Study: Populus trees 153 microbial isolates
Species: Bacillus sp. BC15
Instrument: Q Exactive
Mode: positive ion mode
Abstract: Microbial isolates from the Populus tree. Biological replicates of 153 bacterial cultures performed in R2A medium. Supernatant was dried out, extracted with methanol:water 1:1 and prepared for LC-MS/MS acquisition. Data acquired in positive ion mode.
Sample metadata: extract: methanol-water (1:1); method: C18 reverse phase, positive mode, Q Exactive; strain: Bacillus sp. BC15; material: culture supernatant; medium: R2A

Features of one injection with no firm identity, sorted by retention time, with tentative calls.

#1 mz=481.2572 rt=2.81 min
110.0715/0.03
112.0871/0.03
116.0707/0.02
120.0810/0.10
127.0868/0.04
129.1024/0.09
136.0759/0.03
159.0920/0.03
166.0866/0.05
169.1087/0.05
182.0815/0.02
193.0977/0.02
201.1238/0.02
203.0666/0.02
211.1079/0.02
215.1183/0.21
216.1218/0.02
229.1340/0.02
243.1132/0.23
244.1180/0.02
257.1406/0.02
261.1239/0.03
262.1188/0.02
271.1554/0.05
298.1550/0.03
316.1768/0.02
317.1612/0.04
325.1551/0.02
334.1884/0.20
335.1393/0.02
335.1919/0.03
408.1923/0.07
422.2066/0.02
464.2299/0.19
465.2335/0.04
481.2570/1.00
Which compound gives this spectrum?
Ion formula probably C25H33N6O4+. Estimated probability 0.76.
Fragment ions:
  481.2570 C25H33N6O4+ (precursor)
  464.2299 C25H30N5O4+ (loss of NH3)
  408.1923 C23H26N3O4+ (loss of C2H7N3)
  335.1393 C20H19N2O3+ (loss of C5H14N4O)
  334.1884 C16H24N5O3+ (loss of C9H9NO)
  325.1551 C19H21N2O3+ (loss of C6H12N4O)
  317.1612 C16H21N4O3+ (loss of C9H12N2O)
  316.1768 C16H22N5O2+ (loss of C9H11NO2)
  298.1550 C17H20N3O2+ (loss of C8H13N3O2)
  271.1554 C15H19N4O+
  262.1188 C13H16N3O3+
  261.1239 C14H17N2O3+
  257.1406 C14H17N4O+
  243.1132 C14H15N2O2+
  229.1340 C14H17N2O+
  215.1183 C13H15N2O+
  211.1079 C10H15N2O3+
  201.1238 C9H17N2O3+
  193.0977 C10H13N2O2+
  182.0815 C9H12NO3+
  169.1087 C7H13N4O+
  166.0866 C9H12NO2+
  159.0920 C10H11N2+
  136.0759 C8H10NO+
  127.0868 C6H11N2O+
  116.0707 C5H10NO2+
  112.0871 C5H10N3+
  110.0715 C5H8N3+

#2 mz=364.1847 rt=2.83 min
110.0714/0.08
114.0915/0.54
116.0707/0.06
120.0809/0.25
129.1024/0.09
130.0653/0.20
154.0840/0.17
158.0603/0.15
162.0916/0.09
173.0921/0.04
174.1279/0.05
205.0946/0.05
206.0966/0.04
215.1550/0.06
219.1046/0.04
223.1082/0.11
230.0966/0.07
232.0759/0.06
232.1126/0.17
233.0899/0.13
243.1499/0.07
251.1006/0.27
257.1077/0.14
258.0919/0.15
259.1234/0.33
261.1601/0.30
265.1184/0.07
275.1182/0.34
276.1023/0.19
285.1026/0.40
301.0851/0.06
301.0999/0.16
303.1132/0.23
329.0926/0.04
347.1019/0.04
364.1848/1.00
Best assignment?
C16H27N3NaO5+; most likely C16H27N3O5 as [M+Na]+. No structure assigned. A better scan would help confirm this. Estimated probability 0.92.
Fragment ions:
  364.1848 C16H27N3NaO5+ (precursor)
  265.1184 C13H17N2O4+ (loss of C3H10NNaO)
  261.1601 C15H21N2O2+ (loss of CH6NNaO3)
  251.1006 C10H16N2NaO4+ (loss of C6H11NO)
  243.1499 C15H19N2O+ (loss of CH8NNaO4)
  233.0899 C10H14N2NaO3+ (loss of C6H13NO2)
  223.1082 C11H15N2O3+ (loss of C5H12NNaO2)
  215.1550 C14H19N2+ (loss of C2H8NNaO5)
  206.0966 C15H12N+ (loss of CH15N2NaO5)
  205.0946 C9H14N2NaO2+ (loss of C7H13NO3)
  174.1279 C12H16N+ (loss of C4H11N2NaO5)
  173.0921 C7H13N2O3+ (loss of C9H14NNaO2)
  162.0916 C10H12NO+
  158.0603 C10H8NO+
  154.0840 C6H13NNaO2+
  130.0653 C9H8N+
  116.0707 C5H10NO2+
  114.0915 C6H12NO+
  110.0714 C5H8N3+

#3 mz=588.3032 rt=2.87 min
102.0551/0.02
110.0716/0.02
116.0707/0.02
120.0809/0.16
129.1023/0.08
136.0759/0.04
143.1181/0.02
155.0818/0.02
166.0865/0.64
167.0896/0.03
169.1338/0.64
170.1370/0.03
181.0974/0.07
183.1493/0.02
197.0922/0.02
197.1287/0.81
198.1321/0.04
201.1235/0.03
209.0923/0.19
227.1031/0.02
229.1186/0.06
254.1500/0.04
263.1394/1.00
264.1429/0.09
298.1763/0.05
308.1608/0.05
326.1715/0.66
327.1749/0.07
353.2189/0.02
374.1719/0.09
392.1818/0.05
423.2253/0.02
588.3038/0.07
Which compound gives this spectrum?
Likely CC(C)C(NC(=O)C1CCCN1)C(=O)NC(CCC(=O)O)C(=O)N1CCCC1C(=O)NC(Cc1ccccc1)C(=O)O or a close isomer (C29H41N5O8, [M+H]+). Likely class: Polypeptides. Estimated probability 0.79.
Ranked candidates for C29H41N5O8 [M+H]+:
  CC(C)C(NC(=O)C1CCCN1)C(=O)NC(CCC(=O)O)C(=O)N1CCCC1C(=O)NC(Cc1ccccc1)C(=O)O: 0.79
  not listed: 0.21
Fragment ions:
  588.3038 C29H42N5O8+ (precursor)
  392.1818 C19H26N3O6+ (loss of C10H16N2O2)
  374.1719 C19H24N3O5+
  326.1715 C15H24N3O5+
  308.1608 C15H22N3O4+
  298.1763 C14H24N3O4+
  263.1394 C14H19N2O3+
  229.1186 C10H17N2O4+
  209.0923 C10H13N2O3+
  197.1287 C10H17N2O2+
  181.0974 C9H13N2O2+
  169.1338 C9H17N2O+
  166.0865 C9H12NO2+

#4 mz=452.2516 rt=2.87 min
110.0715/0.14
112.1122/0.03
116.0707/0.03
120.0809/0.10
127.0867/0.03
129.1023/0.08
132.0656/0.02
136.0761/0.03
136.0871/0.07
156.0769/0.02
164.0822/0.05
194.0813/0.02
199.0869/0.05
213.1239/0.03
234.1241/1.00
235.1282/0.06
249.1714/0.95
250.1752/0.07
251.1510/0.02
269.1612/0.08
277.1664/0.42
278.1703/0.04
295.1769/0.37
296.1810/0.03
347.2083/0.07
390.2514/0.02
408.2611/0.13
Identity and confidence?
Ion formula probably C21H34N5O6+. Estimated probability 0.60.
Fragment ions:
  408.2611 C20H34N5O4+ (loss of CO2)
  347.2083 C18H27N4O3+ (loss of C3H7NO3)
  295.1769 C14H23N4O3+ (loss of C7H11NO3)
  277.1664 C14H21N4O2+ (loss of C7H13NO4)
  269.1612 C12H21N4O3+ (loss of C9H13NO3)
  249.1714 C13H21N4O+
  234.1241 C12H16N3O2+
  199.0869 C12H11N2O+
  164.0822 C8H10N3O+
  136.0871 C7H10N3+
  110.0715 C5H8N3+

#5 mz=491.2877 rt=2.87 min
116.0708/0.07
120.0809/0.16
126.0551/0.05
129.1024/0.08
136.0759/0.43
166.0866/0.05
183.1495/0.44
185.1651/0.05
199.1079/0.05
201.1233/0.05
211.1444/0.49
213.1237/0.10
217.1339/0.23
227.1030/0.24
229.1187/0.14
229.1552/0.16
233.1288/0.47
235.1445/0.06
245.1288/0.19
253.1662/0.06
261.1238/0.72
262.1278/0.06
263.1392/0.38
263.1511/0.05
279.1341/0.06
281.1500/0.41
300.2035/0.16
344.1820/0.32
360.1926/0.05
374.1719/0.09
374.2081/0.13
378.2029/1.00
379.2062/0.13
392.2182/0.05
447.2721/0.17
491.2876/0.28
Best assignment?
C25H39N4O6+; most likely C25H38N4O6 as [M+H]+. No structure assigned. Estimated probability 0.82.
Fragment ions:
  491.2876 C25H39N4O6+ (precursor)
  447.2721 C24H37N3O5+•
  392.2182 C20H30N3O5+ (loss of C5H9NO)
  378.2029 C19H28N3O5+ (loss of C6H11NO)
  374.2081 C20H28N3O4+ (loss of C5H11NO2)
  374.1719 C19H24N3O5+ (loss of C6H15NO)
  360.1926 C19H26N3O4+ (loss of C6H13NO2)
  344.1820 C15H26N3O6+ (loss of C10H13N)
  281.1500 C14H21N2O4+
  279.1341 C14H19N2O4+
  263.1511 C13H19N4O2+
  263.1392 C14H19N2O3+
  261.1238 C14H17N2O3+
  253.1662 C12H21N4O2+
  245.1288 C14H17N2O2+
  235.1445 C13H19N2O2+
  233.1288 C13H17N2O2+
  229.1552 C11H21N2O3+
  229.1187 C10H17N2O4+
  227.1030 C10H15N2O4+
  217.1339 C13H17N2O+
  213.1237 C10H17N2O3+
  211.1444 C11H19N2O2+
  201.1233 C9H17N2O3+
  199.1079 C9H15N2O3+
  185.1651 C10H21N2O+
  183.1495 C10H19N2O+
  166.0866 C9H12NO2+
  136.0759 C8H10NO+
  126.0551 C6H8NO2+
  116.0708 C5H10NO2+

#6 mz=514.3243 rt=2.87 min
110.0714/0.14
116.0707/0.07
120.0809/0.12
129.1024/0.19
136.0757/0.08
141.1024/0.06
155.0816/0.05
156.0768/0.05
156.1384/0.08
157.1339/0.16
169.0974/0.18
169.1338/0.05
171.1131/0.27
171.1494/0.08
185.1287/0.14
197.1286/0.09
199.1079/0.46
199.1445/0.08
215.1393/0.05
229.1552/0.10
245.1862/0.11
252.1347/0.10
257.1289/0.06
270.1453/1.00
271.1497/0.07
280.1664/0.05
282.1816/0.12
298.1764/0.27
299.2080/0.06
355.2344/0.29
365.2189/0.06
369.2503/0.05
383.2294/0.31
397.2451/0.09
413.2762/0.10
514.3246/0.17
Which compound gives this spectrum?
Ion formula probably C24H44N5O7+. Estimated probability 0.82.
Ranked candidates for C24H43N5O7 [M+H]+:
  CCC(C)C(NC(=O)C(NC(=O)C(NC(=O)C(C)NC(=O)C1CCCN1)C(C)O)C(C)CC)C(=O)O (in silico): 0.08
  CC(C)CC(NC(=O)C(CC(C)C)NC(=O)C(C)NC(=O)C(NC(=O)C1CCCN1)C(C)O)C(=O)O (in silico): 0.06
  not listed: 0.86
Fragment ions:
  514.3246 C24H44N5O7+ (precursor)
  413.2762 C20H37N4O5+ (loss of C4H7NO2)
  397.2451 C19H33N4O5+ (loss of C5H11NO2)
  383.2294 C18H31N4O5+ (loss of C6H13NO2)
  369.2503 C18H33N4O4+ (loss of C6H11NO3)
  365.2189 C18H29N4O4+ (loss of C6H15NO3)
  355.2344 C17H31N4O4+ (loss of C7H13NO3)
  299.2080 C14H27N4O3+
  298.1764 C14H24N3O4+
  282.1816 C14H24N3O3+
  280.1664 C14H22N3O3+
  270.1453 C12H20N3O4+
  257.1289 C15H17N2O2+
  252.1347 C12H18N3O3+
  245.1862 C12H25N2O3+
  229.1552 C11H21N2O3+
  215.1393 C10H19N2O3+
  199.1445 C10H19N2O2+
  199.1079 C9H15N2O3+
  197.1286 C10H17N2O2+
  185.1287 C9H17N2O2+
  171.1494 C9H19N2O+
  171.1131 C8H15N2O2+
  169.1338 C9H17N2O+
  169.0974 C8H13N2O2+
  157.1339 C8H17N2O+
  156.1384 C9H18NO+
  156.0768 C6H10N3O2+
  155.0816 C7H11N2O2+
  141.1024 C7H13N2O+
  136.0757 C8H10NO+
  116.0707 C5H10NO2+
  110.0714 C5H8N3+

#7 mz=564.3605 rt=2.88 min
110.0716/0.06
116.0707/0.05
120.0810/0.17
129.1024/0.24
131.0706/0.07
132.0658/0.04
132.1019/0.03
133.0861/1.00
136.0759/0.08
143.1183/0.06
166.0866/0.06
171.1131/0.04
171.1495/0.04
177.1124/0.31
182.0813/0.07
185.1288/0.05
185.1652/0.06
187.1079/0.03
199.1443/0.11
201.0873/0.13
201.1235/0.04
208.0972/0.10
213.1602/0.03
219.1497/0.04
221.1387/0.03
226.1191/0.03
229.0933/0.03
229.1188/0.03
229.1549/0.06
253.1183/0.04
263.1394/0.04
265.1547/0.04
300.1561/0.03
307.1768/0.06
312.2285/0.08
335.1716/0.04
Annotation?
[M+NH4]+ of C24H50O13; best candidate, uncertain: dodecaethylene glycol, OCCOCCOCCOCCOCCOCCOCCOCCOCCOCCOCCOCCO. Likely class: Organooxygen compounds. Estimated probability 0.68.
Ranked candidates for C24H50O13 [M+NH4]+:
  dodecaethylene glycol, OCCOCCOCCOCCOCCOCCOCCOCCOCCOCCOCCOCCO: 0.68
  not listed: 0.32
Fragment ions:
  208.0972 C11H14NO3+
  182.0813 C9H12NO3+
  177.1124 C8H17O4+
  166.0866 C9H12NO2+
  133.0861 C6H13O3+
  131.0706 C6H11O3+

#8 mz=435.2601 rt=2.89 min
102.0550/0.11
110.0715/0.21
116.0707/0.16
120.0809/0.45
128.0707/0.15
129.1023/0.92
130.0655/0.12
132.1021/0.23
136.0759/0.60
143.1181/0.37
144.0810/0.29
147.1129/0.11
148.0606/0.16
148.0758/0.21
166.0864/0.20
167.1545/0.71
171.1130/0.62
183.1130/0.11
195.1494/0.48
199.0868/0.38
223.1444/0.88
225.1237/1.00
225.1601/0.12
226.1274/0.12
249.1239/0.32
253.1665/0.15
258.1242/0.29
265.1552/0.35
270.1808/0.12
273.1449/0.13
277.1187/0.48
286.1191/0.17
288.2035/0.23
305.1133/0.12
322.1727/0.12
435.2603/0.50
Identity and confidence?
Ion formula probably C22H35N4O5+. Estimated probability 0.59.
Fragment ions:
  435.2603 C22H35N4O5+ (precursor)
  305.1133 C15H17N2O5+ (loss of C7H18N2)
  286.1191 C17H18O4+•
  277.1187 C14H17N2O4+ (loss of C8H18N2O)
  273.1449 C12H21N2O5+ (loss of C10H14N2)
  270.1808 C13H24N3O3+ (loss of C9H11NO2)
  265.1552 C14H21N2O3+ (loss of C8H14N2O2)
  258.1242 C14H16N3O2+ (loss of C8H19NO3)
  253.1665 C12H21N4O2+ (loss of C10H14O3)
  249.1239 C13H17N2O3+ (loss of C9H18N2O2)
  225.1601 C12H21N2O2+
  225.1237 C11H17N2O3+
  223.1444 C12H19N2O2+
  199.0868 C12H11N2O+
  195.1494 C11H19N2O+
  183.1130 C9H15N2O2+
  171.1130 C8H15N2O2+
  167.1545 C10H19N2+
  166.0864 C9H12NO2+
  148.0758 C9H10NO+
  148.0606 C5H10NO4+
  147.1129 C6H15N2O2+
  144.0810 C10H10N+
  143.1181 C7H15N2O+
  136.0759 C8H10NO+
  132.1021 C6H14NO2+
  130.0655 C9H8N+
  128.0707 C6H10NO2+
  116.0707 C5H10NO2+
  110.0715 C5H8N3+
  102.0550 C4H8NO2+

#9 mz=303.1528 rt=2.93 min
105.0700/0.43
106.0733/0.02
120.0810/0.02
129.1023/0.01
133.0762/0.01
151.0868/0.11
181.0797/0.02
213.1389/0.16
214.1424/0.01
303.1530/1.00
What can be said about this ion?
Ranked ion formulas (unconfirmed): C17H23N2OS+, score 0.84. Top candidate: [M+H]+ of C17H22N2OS. If C17H23N2OS+: fragments: 213.1389 C14H17N2+, 151.0868 C8H11N2O+, 105.0700 C8H9+.

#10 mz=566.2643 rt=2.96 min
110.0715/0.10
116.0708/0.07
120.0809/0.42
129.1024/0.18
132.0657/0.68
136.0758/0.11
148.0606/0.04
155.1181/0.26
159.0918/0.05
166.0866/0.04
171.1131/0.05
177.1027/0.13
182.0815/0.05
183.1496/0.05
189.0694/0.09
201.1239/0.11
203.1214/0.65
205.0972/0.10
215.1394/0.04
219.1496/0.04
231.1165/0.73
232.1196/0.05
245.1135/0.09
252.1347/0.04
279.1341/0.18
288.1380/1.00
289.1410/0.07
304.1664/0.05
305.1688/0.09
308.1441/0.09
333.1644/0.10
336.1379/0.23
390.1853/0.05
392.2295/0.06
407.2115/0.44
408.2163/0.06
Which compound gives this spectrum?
Ion formula probably C26H40N5O7S+. Estimated probability 0.56.
Fragment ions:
  392.2295 C19H30N5O4+ (loss of C7H10O3S)
  390.1853 C20H28N3O3S+ (loss of C6H12N2O4)
  336.1379 C16H22N3O3S+
  305.1688 C17H25N2OS+
  304.1664 C16H22N3O3+
  279.1341 C14H19N2O4+
  252.1347 C12H18N3O3+
  245.1135 C10H17N2O5+
  219.1496 C13H19N2O+
  215.1394 C10H19N2O3+
  205.0972 C11H13N2O2+
  203.1214 C9H19N2OS+
  201.1239 C9H17N2O3+
  183.1496 C10H19N2O+
  182.0815 C9H12NO3+
  177.1027 C10H13N2O+
  171.1131 C8H15N2O2+
  166.0866 C9H12NO2+
  159.0918 C10H11N2+
  155.1181 C8H15N2O+
  148.0606 C5H10NO4+
  136.0758 C8H10NO+
  132.0657 C5H10NO3+
  116.0708 C5H10NO2+
  110.0715 C5H8N3+

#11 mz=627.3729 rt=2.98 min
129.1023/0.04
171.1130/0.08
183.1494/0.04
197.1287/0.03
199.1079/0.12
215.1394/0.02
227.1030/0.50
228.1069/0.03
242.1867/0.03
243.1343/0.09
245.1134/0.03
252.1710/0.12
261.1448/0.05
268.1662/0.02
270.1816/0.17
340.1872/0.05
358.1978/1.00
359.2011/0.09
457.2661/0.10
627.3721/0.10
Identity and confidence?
C29H51N6O9+; most likely C29H50N6O9 as [M+H]+. No structure assigned. Estimated probability 0.88.
Fragment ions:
  627.3721 C29H51N6O9+ (precursor)
  457.2661 C21H37N4O7+ (loss of C8H14N2O2)
  358.1978 C16H28N3O6+
  340.1872 C16H26N3O5+
  270.1816 C13H24N3O3+
  261.1448 C11H21N2O5+
  252.1710 C13H22N3O2+
  243.1343 C11H19N2O4+
  227.1030 C10H15N2O4+
  199.1079 C9H15N2O3+
  171.1130 C8H15N2O2+

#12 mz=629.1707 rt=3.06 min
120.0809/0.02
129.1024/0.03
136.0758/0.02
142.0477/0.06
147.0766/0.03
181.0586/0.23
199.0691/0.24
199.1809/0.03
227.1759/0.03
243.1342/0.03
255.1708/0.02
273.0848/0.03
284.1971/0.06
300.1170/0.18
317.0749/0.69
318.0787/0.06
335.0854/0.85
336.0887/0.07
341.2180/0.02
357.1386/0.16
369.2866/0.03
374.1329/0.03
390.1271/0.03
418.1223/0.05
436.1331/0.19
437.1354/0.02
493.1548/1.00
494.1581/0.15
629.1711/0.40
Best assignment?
Ion formula probably C26H30N4NaO13+. Estimated probability 0.56.
Fragment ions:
  629.1711 C26H30N4NaO13+ (precursor)
  493.1548 C19H26N4NaO10+ (loss of C7H4O3)
  436.1331 C17H23N3NaO9+ (loss of C9H7NO4)
  418.1223 C17H21N3NaO8+
  335.0854 C13H16N2NaO7+
  317.0749 C13H14N2NaO6+
  300.1170 C10H19N3NaO6+
  199.0691 C6H12N2NaO4+
  181.0586 C6H10N2NaO3+
  142.0477 C4H9NNaO3+

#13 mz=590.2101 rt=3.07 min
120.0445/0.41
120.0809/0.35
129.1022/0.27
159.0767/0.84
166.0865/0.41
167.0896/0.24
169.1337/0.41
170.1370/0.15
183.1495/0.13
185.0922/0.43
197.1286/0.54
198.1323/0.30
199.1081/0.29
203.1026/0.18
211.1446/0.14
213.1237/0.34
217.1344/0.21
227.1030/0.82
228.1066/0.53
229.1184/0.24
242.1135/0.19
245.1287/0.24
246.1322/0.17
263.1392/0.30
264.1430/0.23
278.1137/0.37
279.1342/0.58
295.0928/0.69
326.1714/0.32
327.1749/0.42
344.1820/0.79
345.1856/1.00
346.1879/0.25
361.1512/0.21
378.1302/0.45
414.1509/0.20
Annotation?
Low-mass fragments fit 169.1337 C9H17N2O+, 159.0767 C6H11N2O3+.

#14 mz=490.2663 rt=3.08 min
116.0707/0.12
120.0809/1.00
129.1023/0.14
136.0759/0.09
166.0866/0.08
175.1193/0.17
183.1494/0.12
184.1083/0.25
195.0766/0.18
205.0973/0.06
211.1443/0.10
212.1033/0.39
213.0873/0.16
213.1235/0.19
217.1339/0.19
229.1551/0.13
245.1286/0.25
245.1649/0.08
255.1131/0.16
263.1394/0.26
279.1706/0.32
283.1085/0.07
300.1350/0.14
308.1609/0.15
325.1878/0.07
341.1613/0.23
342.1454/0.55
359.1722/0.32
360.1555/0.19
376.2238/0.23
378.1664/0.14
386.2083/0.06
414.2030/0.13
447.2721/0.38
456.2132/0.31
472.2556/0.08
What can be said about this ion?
Ion formula probably C24H36N5O6+. Estimated probability 0.88.
Fragment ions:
  472.2556 C24H34N5O5+ (loss of H2O)
  414.2030 C22H28N3O5+ (loss of C2H8N2O)
  386.2083 C21H28N3O4+ (loss of C3H8N2O2)
  378.1664 C18H24N3O6+ (loss of C6H12N2)
  376.2238 C20H30N3O4+ (loss of C4H6N2O2)
  360.1555 C18H22N3O5+ (loss of C6H14N2O)
  359.1722 C18H23N4O4+ (loss of C6H13NO2)
  342.1454 C18H20N3O4+ (loss of C6H16N2O2)
  341.1613 C18H21N4O3+ (loss of C6H15NO3)
  325.1878 C15H25N4O4+ (loss of C9H11NO2)
  308.1609 C15H22N3O4+ (loss of C9H14N2O2)
  300.1350 C16H18N3O3+ (loss of C8H18N2O3)
  283.1085 C16H15N2O3+
  279.1706 C15H23N2O3+
  263.1394 C14H19N2O3+
  255.1131 C15H15N2O2+
  245.1649 C15H21N2O+
  245.1286 C14H17N2O2+
  229.1551 C11H21N2O3+
  217.1339 C13H17N2O+
  213.1235 C10H17N2O3+
  213.0873 C9H13N2O4+
  212.1033 C9H14N3O3+
  211.1443 C11H19N2O2+
  205.0973 C11H13N2O2+
  195.0766 C9H11N2O3+
  184.1083 C8H14N3O2+
  183.1494 C10H19N2O+
  175.1193 C6H15N4O2+
  166.0866 C9H12NO2+
  136.0759 C8H10NO+
  116.0707 C5H10NO2+

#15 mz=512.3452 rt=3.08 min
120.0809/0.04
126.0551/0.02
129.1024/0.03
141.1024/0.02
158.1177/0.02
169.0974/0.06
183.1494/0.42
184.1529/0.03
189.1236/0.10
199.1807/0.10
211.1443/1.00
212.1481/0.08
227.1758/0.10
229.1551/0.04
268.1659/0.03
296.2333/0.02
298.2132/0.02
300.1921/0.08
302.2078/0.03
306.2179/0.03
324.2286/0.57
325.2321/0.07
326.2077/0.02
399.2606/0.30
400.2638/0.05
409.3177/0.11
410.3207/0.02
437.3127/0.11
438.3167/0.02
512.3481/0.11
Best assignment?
Ion formula probably C25H46N5O6+. This ion alone may not settle the call. Estimated probability 0.88.
Fragment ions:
  512.3481 C25H46N5O6+ (precursor)
  437.3127 C23H41N4O4+ (loss of C2H5NO2)
  409.3177 C22H41N4O3+ (loss of C3H5NO3)
  399.2606 C19H35N4O5+ (loss of C6H11NO)
  324.2286 C17H30N3O3+ (loss of C8H16N2O3)
  300.1921 C14H26N3O4+
  227.1758 C12H23N2O2+
  211.1443 C11H19N2O2+
  199.1807 C11H23N2O+
  189.1236 C8H17N2O3+
  183.1494 C10H19N2O+
  169.0974 C8H13N2O2+

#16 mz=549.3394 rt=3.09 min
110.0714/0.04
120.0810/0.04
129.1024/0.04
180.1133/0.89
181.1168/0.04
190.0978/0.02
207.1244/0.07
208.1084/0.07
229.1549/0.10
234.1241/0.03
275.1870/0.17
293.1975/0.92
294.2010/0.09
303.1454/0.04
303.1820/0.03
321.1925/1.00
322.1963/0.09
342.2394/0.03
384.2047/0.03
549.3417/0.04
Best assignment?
C27H45N6O6+; most likely C27H44N6O6 as [M+H]+. No structure assigned. Estimated probability 0.82.
Fragment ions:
  549.3417 C27H45N6O6+ (precursor)
  321.1925 C16H25N4O3+
  303.1454 C15H19N4O3+
  293.1975 C15H25N4O2+
  275.1870 C15H23N4O+
  229.1549 C11H21N2O3+
  208.1084 C10H14N3O2+
  207.1244 C10H15N4O+
  180.1133 C9H14N3O+
  110.0714 C5H8N3+
